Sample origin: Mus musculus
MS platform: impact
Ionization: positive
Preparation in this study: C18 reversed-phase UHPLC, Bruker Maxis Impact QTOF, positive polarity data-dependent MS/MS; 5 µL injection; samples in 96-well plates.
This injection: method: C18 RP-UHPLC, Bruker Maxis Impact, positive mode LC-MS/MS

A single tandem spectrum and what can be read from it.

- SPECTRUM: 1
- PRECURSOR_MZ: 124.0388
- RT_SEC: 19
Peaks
- 124.0390 : 100 "C6H6NO2+ precursor"
- 80.0492 : 46 "C5H6N+ loss of CO2"
- 96.0440 : 43 "C5H6NO+ loss of CO"
- 78.0339 : 36 "C5H4N+ loss of CH2O2"
- 111.0322 : 13
- 79.0384 : 4
- 97.0472 : 4
- 112.0344 : 2
- 106.0294 : 2 "C6H4NO+ loss of H2O"
- 81.0521 : 2
//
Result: [M+H]+ of C6H5NO2, probably nicotinic acid, O=C(O)c1cccnc1. This scan alone may not settle the call. Confidence 0.73.
Possible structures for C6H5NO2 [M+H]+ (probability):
- nicotinic acid, O=C(O)c1cccnc1: 73%
- other: 27%
